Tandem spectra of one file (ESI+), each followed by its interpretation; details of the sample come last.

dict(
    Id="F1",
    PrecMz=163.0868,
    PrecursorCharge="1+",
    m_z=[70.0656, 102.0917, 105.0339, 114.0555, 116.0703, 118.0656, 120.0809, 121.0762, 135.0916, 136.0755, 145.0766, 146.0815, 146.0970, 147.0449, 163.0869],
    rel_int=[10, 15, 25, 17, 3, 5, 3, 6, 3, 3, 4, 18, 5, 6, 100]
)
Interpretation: Likely formula C9H10N2O ([M+H]+, ion C9H11N2O+). RT 74 s.

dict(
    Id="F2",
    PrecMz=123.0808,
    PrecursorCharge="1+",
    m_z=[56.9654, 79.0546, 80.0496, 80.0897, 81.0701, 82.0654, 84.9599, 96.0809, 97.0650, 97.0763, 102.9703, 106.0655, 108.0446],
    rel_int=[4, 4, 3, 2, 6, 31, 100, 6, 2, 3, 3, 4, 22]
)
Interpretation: Best ion formula, uncertain: C8H11O+. A better scan would help confirm this. Some main peaks are unassigned, so the spectrum may be mixed. RT 72 s.

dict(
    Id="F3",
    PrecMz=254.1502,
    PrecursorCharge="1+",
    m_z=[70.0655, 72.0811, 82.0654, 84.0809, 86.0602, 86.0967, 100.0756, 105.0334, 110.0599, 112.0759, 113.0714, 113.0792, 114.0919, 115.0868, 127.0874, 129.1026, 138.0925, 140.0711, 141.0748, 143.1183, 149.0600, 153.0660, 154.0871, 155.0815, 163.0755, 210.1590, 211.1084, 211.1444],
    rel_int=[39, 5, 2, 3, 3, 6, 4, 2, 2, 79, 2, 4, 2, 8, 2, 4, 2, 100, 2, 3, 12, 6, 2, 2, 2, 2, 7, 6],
    ann=["C4H8N+", "C4H10N+", "", "", "", "C5H12N+", "", "", "", "C6H10NO+", "", "", "", "C5H11N2O+", "", "", "", "C7H10NO2+", "", "", "C9H9O2+", "C7H9N2O2+", "", "", "", "", "C10H15N2O3+", "C11H19N2O2+"]
)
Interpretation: Likely formula C12H19N3O3 ([M+H]+, ion C12H20N3O3+). A better scan would help confirm this. RT 74 s.

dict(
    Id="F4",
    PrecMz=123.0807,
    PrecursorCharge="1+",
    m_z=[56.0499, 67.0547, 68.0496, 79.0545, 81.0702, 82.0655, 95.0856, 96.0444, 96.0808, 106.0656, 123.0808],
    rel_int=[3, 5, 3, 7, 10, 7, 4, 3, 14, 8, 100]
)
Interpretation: Likely formula C8H10O ([M+H]+, ion C8H11O+). RT 72 s.

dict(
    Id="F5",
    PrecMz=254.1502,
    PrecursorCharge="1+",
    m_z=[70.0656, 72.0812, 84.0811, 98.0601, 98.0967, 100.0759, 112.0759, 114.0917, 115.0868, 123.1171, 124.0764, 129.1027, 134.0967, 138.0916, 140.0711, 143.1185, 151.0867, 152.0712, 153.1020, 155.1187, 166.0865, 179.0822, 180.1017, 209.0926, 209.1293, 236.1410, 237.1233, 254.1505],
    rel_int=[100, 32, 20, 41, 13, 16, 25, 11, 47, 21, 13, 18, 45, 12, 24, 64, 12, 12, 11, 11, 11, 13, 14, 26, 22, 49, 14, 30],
    ann=["C4H8N+", "C4H10N+", "C5H10N+", "C5H8NO+", "C6H12N+", "C5H10NO+", "C6H10NO+", "C6H12NO+", "C5H11N2O+", "C9H15+", "C7H10NO+", "C6H13N2O+", "C9H12N+", "C8H12NO+", "C7H10NO2+", "C7H15N2O+", "C8H11N2O+", "C8H10NO2+", "C8H13N2O+", "C8H15N2O+", "C9H12NO2+", "C9H11N2O2+", "C10H14NO2+", "C10H13N2O3+", "C11H17N2O2+", "", "C12H17N2O3+", "C12H20N3O3+ precursor"]
)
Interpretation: Likely formula C12H19N3O3 ([M+H]+, ion C12H20N3O3+). RT 72 s.

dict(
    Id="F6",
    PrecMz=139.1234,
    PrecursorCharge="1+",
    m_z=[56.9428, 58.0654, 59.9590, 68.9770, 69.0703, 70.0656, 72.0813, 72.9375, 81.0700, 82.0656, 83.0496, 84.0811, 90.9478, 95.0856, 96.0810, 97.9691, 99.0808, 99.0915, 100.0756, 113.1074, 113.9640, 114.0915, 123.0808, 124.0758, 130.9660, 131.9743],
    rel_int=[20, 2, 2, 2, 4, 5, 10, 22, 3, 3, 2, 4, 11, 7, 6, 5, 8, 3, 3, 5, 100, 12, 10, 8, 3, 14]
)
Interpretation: Ion formula C8H15N2+; adduct and structure open. A better scan would help confirm this. Some main peaks are unassigned, so the spectrum may be mixed. RT 71 s.

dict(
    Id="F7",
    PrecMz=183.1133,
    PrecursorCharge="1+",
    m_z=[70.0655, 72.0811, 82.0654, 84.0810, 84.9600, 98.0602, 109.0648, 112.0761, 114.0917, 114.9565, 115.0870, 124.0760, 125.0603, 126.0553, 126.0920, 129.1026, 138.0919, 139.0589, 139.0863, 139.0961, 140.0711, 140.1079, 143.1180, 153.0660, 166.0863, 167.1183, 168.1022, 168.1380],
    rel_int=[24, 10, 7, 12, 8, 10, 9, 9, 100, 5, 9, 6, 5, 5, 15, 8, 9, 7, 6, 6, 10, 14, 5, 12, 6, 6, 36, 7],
    ann=["C4H8N+", "C4H10N+", "C5H8N+", "C5H10N+", "", "C5H8NO+", "C7H9O+", "C6H10NO+", "C6H12NO+", "", "C5H11N2O+", "C7H10NO+", "C7H9O2+", "C6H8NO2+", "C7H12NO+", "C6H13N2O+", "C8H12NO+", "", "C7H11N2O+", "", "C7H10NO2+", "C8H14NO+", "", "C7H9N2O2+", "C9H12NO2+", "", "", ""]
)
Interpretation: Best ion formula, uncertain: C9H15N2O2+. RT 74 s.

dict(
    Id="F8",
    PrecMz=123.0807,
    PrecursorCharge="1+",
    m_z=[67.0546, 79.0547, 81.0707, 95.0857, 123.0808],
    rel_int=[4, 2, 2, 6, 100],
    ann=["C5H7+", "C6H7+", "C6H9+", "C7H11+", "C8H11O+ precursor"]
)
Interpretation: Likely formula C8H10O ([M+H]+, ion C8H11O+). RT 71 s.

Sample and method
Organism: Homo sapiens
Acquired on: Q Exactive
Preparation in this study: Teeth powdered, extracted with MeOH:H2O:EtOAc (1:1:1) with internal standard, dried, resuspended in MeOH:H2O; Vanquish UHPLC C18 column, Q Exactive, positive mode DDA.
Treatment: hydrogen peroxide bleaching
Method: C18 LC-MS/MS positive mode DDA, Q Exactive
Material: tooth crown (enamel and dentin)
Data set: phase 3 300 human teeth samples
Accession: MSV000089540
